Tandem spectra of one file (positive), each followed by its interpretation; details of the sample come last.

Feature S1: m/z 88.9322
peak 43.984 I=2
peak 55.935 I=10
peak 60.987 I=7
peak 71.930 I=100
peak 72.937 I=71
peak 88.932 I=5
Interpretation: Likely inorganic or metal-containing ion. Observed at 26.6 min.

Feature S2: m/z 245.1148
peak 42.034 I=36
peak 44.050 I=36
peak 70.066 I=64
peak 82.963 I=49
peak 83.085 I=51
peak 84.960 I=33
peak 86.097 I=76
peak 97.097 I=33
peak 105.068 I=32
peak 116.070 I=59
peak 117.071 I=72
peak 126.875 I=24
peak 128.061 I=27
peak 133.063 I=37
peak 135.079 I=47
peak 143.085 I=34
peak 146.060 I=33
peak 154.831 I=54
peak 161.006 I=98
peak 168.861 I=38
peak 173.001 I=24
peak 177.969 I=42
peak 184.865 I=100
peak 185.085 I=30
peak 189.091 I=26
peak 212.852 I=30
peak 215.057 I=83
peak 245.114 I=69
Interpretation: Small ions: 143.085 C11H11+, 83.085 C6H11+, 44.050 C2H6N+, 42.034 C2H4N+. Observed at 26.9 min.

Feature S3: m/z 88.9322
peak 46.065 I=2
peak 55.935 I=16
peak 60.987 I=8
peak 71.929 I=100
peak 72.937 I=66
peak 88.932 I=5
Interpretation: Likely inorganic or metal-containing ion. Observed at 27.2 min.

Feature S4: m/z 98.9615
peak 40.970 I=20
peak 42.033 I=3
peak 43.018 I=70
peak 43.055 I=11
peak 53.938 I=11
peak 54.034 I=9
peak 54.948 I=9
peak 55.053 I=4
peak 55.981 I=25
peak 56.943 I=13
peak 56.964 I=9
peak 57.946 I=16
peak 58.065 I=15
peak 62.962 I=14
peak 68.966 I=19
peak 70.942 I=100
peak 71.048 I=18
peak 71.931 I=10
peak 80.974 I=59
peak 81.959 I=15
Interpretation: Likely inorganic or metal-containing ion. Observed at 27.6 min.

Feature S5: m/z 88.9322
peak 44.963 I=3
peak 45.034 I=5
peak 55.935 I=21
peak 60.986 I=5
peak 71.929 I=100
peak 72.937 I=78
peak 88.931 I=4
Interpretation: Likely inorganic or metal-containing ion. Observed at 27.7 min.

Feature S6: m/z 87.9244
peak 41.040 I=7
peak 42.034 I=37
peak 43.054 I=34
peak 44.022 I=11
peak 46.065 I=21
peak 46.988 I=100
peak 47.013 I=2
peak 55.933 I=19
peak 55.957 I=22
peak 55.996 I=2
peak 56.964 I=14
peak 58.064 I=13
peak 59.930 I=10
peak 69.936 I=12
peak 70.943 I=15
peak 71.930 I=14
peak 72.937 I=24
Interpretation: Likely inorganic or metal-containing ion. Observed at 27.8 min.

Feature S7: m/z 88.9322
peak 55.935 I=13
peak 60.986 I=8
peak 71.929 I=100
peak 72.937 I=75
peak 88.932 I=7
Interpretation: Likely inorganic or metal-containing ion. Observed at 28.4 min.

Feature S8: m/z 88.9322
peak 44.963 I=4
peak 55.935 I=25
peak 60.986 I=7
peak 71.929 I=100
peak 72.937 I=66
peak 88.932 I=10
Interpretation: Likely inorganic or metal-containing ion. Observed at 28.9 min.

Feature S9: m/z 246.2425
peak 43.055 I=10 (C3H7+)
peak 44.050 I=3 (C2H6N+)
peak 57.070 I=10 (C4H9+)
peak 58.065 I=1 (C3H8N+)
peak 58.072 I=1
peak 62.060 I=2 (C2H8NO+)
peak 70.065 I=9 (C4H8N+)
peak 71.086 I=1 (C5H11+)
peak 83.048 I=1 (C5H7O+)
peak 85.101 I=2 (C6H13+)
peak 88.076 I=21 (C4H10NO+)
peak 102.091 I=4 (C5H12NO+)
peak 106.086 I=11 (C4H12NO2+)
peak 109.066 I=1
peak 123.079 I=1
peak 128.871 I=2
peak 151.074 I=11
peak 165.053 I=2
peak 172.860 I=4
peak 177.089 I=2
peak 184.205 I=1
peak 191.104 I=2
peak 203.105 I=4
peak 204.104 I=1
peak 228.232 I=19 (C14H30NO+ loss of H2O)
peak 229.121 I=4
peak 229.237 I=1
peak 246.242 I=100 (C14H32NO2+ (precursor))
Interpretation: Likely formula C14H31NO2 ([M+H]+, ion C14H32NO2+). Observed at 29.3 min.
Structure candidates, most likely first: 2-[decyl(2-hydroxyethyl)amino]ethanol, CCCCCCCCCCN(CCO)CCO as [M+H]+: 39% | Myristic acid, CCCCCCCCCCCCCC(=O)O as [M+NH4]+: 28% | none of these: 33%

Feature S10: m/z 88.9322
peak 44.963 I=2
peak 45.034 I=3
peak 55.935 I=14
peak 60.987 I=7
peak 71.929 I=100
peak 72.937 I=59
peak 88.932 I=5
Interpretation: Likely inorganic or metal-containing ion. Observed at 29.5 min.

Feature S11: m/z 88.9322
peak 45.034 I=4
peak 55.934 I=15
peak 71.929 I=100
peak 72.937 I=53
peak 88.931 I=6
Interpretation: Likely inorganic or metal-containing ion. Observed at 30.0 min.

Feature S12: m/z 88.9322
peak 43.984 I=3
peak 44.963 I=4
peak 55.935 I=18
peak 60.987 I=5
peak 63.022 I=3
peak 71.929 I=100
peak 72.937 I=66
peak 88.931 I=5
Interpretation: Likely inorganic or metal-containing ion. Observed at 30.6 min.

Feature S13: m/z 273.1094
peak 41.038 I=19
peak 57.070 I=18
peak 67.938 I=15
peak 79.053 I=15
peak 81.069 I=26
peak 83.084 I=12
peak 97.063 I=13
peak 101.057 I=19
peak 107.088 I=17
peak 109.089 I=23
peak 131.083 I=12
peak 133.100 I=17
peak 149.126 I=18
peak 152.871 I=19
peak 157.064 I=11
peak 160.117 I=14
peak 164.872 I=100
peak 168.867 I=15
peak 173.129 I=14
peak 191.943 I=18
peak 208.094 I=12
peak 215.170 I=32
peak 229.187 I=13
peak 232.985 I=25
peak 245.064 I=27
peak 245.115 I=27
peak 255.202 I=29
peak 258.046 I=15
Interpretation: The ion is C14H18NaO4+. Another ion of the same compound would help confirm this. Much of the strong signal is not assigned to this ion. Observed at 30.9 min.

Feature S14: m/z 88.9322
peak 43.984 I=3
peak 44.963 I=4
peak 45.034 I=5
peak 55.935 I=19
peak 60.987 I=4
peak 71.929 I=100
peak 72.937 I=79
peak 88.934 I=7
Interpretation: Likely inorganic or metal-containing ion. Observed at 31.1 min.

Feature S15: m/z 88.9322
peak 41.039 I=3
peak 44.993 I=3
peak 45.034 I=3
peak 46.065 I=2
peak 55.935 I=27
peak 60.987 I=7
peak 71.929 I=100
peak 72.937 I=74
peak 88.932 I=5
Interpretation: Likely inorganic or metal-containing ion. Observed at 31.6 min.

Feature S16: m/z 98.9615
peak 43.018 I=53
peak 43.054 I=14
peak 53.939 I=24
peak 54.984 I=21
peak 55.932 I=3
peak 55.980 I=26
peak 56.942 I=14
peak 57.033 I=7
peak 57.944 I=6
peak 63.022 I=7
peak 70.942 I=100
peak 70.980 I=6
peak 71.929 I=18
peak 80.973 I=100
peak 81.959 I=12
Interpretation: Likely inorganic or metal-containing ion. Observed at 31.9 min.

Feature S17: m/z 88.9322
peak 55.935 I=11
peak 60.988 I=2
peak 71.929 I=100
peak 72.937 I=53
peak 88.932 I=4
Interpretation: Likely inorganic or metal-containing ion. Observed at 32.2 min.

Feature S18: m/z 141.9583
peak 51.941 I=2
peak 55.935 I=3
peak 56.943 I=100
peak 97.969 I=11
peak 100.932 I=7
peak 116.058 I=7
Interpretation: Likely inorganic or metal-containing ion. Observed at 32.8 min.

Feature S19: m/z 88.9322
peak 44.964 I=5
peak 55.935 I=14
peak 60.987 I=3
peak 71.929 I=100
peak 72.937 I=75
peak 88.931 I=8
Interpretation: Likely inorganic or metal-containing ion. Observed at 32.8 min.

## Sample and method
Species: Homo sapiens
Mass spectrometer: 6545 Q-TOF LC/MS
Data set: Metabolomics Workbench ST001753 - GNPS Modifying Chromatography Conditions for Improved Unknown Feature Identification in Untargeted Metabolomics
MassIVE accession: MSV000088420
